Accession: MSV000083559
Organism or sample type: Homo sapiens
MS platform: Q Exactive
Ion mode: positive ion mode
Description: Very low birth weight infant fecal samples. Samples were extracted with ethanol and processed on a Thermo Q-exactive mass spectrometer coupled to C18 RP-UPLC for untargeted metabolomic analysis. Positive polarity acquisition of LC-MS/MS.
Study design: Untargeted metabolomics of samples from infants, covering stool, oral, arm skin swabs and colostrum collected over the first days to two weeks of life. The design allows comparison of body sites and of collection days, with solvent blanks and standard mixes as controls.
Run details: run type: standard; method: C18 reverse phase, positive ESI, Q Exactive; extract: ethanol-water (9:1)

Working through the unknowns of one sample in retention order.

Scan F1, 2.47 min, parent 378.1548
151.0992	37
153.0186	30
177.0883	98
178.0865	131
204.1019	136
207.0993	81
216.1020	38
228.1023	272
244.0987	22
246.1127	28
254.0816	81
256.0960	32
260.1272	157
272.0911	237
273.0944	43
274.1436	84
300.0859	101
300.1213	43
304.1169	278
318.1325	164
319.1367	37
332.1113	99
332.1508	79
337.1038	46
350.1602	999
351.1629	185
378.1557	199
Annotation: C19H24NO7+; most likely C19H23NO7 as [M+H]+. No structure assigned.
Peaks: 178.0865 = C10H12NO2+; 204.1019 = C12H14NO2+; 228.1023 = C14H14NO2+; 260.1272 = C15H18NO3+; 272.0911 = C15H14NO4+; 274.1436 = C16H20NO3+; 300.0859 = C16H14NO5+ (C3H10O2 lost); 300.1213 = C17H18NO4+ (C2H6O3 lost); 304.1169 = C16H18NO5+ (C3H6O2 lost); 318.1325 = C17H20NO5+ (C2H4O2 lost); 332.1113 = C17H18NO6+ (C2H6O lost); 332.1508 = C18H22NO5+ (CH2O2 lost); 350.1602 = C18H24NO6+ (CO lost); 378.1557 = C19H24NO7+ (precursor)

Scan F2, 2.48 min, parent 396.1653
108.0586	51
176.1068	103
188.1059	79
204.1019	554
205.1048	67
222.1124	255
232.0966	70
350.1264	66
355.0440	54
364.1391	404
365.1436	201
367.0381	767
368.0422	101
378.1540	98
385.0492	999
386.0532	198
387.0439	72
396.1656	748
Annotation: Tentative composition C19H26NO8+. This ion alone may not settle the call.

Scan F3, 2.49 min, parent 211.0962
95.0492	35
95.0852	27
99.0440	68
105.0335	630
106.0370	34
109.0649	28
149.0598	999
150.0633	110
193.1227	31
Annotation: [M+H]+ of C11H14O4; a weak lead is 2-(2-Hydroxyethoxy)ethyl benzoate, O=C(OCCOCCO)c1ccccc1 or something close to it. Class: Benzene and substituted derivatives.
Peaks: 99.0440 = C5H7O2+; 105.0335 = C7H5O+; 149.0598 = C9H9O2+ (C2H6O2 lost)
Structure candidates for C11H14O4 [M+H]+, most likely first: 0.44 2-(2-Hydroxyethoxy)ethyl benzoate, O=C(OCCOCCO)c1ccccc1; 0.56 none of these

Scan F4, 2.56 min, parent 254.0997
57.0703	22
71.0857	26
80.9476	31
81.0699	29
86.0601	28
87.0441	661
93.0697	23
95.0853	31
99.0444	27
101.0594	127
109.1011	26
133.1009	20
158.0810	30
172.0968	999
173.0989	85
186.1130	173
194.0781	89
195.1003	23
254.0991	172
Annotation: Tentatively 2-[acetyl(2-acetyloxyethyl)amino]ethyl acetate, CC(=O)OCCN(CCOC(C)=O)C(C)=O (C10H17NO5, [M+Na]+). Class: Carboxylic acids and derivatives.
Peaks: 87.0441 = C4H7O2+; 101.0594 = C5H9O2+; 172.0968 = C8H14NO3+ (C2H3NaO2 lost); 186.1130 = C9H16NO3+ (CHNaO2 lost); 194.0781 = C8H13NNaO3+ (C2H4O2 lost); 254.0991 = C10H17NNaO5+ (precursor)
Structure candidates for C10H17NO5 [M+Na]+, most likely first: 0.63 2-[acetyl(2-acetyloxyethyl)amino]ethyl acetate, CC(=O)OCCN(CCOC(C)=O)C(C)=O; 0.37 none of these

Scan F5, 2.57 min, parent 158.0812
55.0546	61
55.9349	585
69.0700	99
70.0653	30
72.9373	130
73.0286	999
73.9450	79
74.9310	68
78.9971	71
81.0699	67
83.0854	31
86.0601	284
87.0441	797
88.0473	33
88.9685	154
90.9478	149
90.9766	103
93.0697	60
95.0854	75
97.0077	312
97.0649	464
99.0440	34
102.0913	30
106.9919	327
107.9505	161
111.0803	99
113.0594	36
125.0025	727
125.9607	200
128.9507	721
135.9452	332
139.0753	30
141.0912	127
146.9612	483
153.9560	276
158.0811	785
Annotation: Tentative composition C7H12NO3+. Some main peaks are unassigned, so the spectrum may be mixed.

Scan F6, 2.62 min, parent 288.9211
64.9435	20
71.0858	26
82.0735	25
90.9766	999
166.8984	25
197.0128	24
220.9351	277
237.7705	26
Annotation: Reads as inorganic or metal-containing ion.

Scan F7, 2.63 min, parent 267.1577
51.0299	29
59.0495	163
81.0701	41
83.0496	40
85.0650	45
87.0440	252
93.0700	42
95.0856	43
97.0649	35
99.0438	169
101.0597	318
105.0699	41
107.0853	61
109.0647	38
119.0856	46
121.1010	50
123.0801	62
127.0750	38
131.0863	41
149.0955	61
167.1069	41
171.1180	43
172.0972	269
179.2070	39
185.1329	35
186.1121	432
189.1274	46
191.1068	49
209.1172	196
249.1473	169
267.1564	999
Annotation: Mass differences fit H2O to 249.1473, C6H10O4 to 121.1010. Small ions: 121.1010 C9H13+, 119.0856 C9H11+, 107.0853 C8H11+, 105.0699 C8H9+, 95.0856 C7H11+, 93.0700 C7H9+, 87.0440 C4H7O2+, 83.0496 C5H7O+, 81.0701 C6H9+, 59.0495 C3H7O+. No confident formula. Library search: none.

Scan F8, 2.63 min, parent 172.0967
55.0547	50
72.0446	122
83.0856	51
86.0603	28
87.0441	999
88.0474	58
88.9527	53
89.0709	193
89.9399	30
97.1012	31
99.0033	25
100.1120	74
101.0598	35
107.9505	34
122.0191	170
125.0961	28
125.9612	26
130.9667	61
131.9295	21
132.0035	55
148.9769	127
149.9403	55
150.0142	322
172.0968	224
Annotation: Tentative composition C8H14NO3+.
Peaks: 55.0547 = C4H7+; 72.0446 = C3H6NO+; 83.0856 = C6H11+ (C2H3NO3 lost); 87.0441 = C4H7O2+ (C4H7NO lost); 100.1120 = C6H14N+ (C2O3 lost); 172.0968 = C8H14NO3+ (precursor)

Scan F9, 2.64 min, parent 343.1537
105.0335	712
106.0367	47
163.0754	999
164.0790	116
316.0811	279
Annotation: Tentatively Di(propylene glycol) dibenzoate, CC(COCC(C)OC(=O)c1ccccc1)OC(=O)c1ccccc1 (C20H22O5, [M+H]+).
Peaks: 105.0335 = C7H5O+; 163.0754 = C10H11O2+
Structure candidates for C20H22O5 [M+H]+, most likely first: 0.60 Di(propylene glycol) dibenzoate, CC(COCC(C)OC(=O)c1ccccc1)OC(=O)c1ccccc1; 0.11 2-(2-benzoyloxypropoxy)propyl benzoate, CC(COC(=O)c1ccccc1)OCC(C)OC(=O)c1ccccc1; 0.10 3-(3-benzoyloxypropoxy)propyl benzoate, O=C(OCCCOCCCOC(=O)c1ccccc1)c1ccccc1; 0.09 2-(1-benzoyloxypropan-2-yloxy)propyl benzoate, CC(COC(=O)c1ccccc1)OC(C)COC(=O)c1ccccc1; 0.10 none of these

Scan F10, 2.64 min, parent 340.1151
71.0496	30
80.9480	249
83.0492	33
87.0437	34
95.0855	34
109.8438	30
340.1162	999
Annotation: Tentative composition C17H19NNaO5+. This ion alone may not settle the call.

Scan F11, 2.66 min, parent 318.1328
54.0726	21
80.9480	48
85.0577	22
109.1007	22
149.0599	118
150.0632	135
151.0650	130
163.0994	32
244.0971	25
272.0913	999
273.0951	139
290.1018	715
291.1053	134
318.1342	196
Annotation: Mass differences fit C2H4 to 290.1018, C2H6O to 272.0913. Formula candidates: C17H20NO5+, score 0.74. If right, neutral C17H19NO5, [M+H]+. Assuming C17H20NO5+: fragment formulas: 290.1018 C15H16NO5+, 272.0913 C15H14NO4+, 149.0599 C9H9O2+. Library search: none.

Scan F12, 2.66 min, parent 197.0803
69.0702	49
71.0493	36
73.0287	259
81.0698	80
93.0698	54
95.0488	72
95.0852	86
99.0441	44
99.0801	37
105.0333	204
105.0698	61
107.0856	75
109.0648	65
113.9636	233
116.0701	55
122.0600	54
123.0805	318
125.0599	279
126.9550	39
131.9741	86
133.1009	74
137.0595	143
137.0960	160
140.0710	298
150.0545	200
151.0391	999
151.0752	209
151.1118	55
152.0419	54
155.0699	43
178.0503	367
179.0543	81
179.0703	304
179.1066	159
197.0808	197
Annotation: C10H13O4+; most likely C10H12O4 as [M+H]+. No structure assigned.
Peaks: 69.0702 = C5H9+; 73.0287 = C3H5O2+; 81.0698 = C6H9+; 93.0698 = C7H9+; 95.0488 = C6H7O+; 95.0852 = C7H11+; 99.0441 = C5H7O2+ (C5H6O2 lost); 105.0333 = C7H5O+ (C3H8O3 lost); 105.0698 = C8H9+ (C2H4O4 lost); 107.0856 = C8H11+ (C2H2O4 lost); 109.0648 = C7H9O+ (C3H4O3 lost); 123.0805 = C8H11O+ (C2H2O3 lost); 125.0599 = C7H9O2+ (C3H4O2 lost); 137.0595 = C8H9O2+ (C2H4O2 lost); 151.0391 = C8H7O3+ (C2H6O lost); 151.0752 = C9H11O2+ (CH2O2 lost); 155.0699 = C8H11O3+ (C2H2O lost); 179.0703 = C10H11O3+ (H2O lost); 197.0808 = C10H13O4+ (precursor)
Structure candidates for C10H12O4 [M+H]+, most likely first: 0.09 Cantharidin, CC12C(=O)OC(=O)C1(C)C1CCC2O1; 0.05 beta-Hydroxypropiovanillone, COc1cc(C(=O)CCO)ccc1O; 0.86 none of these

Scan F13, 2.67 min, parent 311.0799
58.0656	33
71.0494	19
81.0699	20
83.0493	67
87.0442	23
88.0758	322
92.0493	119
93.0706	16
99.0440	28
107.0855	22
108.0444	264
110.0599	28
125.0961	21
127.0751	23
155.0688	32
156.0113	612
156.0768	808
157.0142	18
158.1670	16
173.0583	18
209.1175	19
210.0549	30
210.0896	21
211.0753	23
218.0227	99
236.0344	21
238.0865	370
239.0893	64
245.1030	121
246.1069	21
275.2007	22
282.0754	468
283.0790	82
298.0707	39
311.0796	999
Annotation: Tentatively Sulfadimethoxine, COc1cc(NS(=O)(=O)c2ccc(N)cc2)nc(OC)n1 (C12H14N4O4S, [M+H]+). Class: Benzene and substituted derivatives.
Peaks: 58.0656 = C3H8N+; 83.0493 = C5H7O+; 88.0758 = C4H10NO+; 92.0493 = C6H6N+; 108.0444 = C6H6NO+; 156.0113 = C6H6NO2S+; 156.0768 = C6H10N3O2+; 218.0227 = C6H8N3O4S+ (C6H7N lost); 245.1030 = C12H13N4O2+ (H2O2S lost); 311.0796 = C12H15N4O4S+ (precursor)
Structure candidates for C12H14N4O4S [M+H]+, most likely first: 0.63 Sulfadimethoxine, COc1cc(NS(=O)(=O)c2ccc(N)cc2)nc(OC)n1; 0.22 sulphamoprine, COc1cc(OC)nc(NS(=O)(=O)c2ccc(N)cc2)n1; 0.07 Sulfadoxine, COc1ncnc(NS(=O)(=O)c2ccc(N)cc2)c1OC; 0.08 none of these

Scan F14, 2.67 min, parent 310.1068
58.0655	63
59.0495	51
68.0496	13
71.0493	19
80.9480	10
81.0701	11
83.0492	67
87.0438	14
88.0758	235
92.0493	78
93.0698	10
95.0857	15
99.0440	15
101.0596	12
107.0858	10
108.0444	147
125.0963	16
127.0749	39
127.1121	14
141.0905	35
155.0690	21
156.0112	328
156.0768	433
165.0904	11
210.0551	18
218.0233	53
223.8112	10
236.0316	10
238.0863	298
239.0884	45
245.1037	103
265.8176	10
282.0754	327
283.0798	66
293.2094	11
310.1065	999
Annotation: Tentative composition C18H16NO4+.

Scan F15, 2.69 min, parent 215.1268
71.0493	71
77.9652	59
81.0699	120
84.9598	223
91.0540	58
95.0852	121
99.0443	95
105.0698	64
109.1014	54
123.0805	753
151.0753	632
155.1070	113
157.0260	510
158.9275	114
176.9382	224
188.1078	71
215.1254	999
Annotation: Small ions: 109.1014 C8H13+, 95.0852 C7H11+, 81.0699 C6H9+. No confident formula. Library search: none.

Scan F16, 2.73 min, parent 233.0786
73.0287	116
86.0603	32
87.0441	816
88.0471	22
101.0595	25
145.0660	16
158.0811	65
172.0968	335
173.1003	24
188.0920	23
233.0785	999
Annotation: C11H14NaO4+; most likely C11H14O4 as [M+Na]+. No structure assigned. This scan alone may not settle the call.
Peaks: 73.0287 = C3H5O2+; 87.0441 = C4H7O2+; 233.0785 = C11H14NaO4+ (precursor)
Structure candidates for C11H14O4 [M+Na]+, most likely first: 0.11 COc1ccc(CCC(=O)O)cc1OC; 0.89 none of these
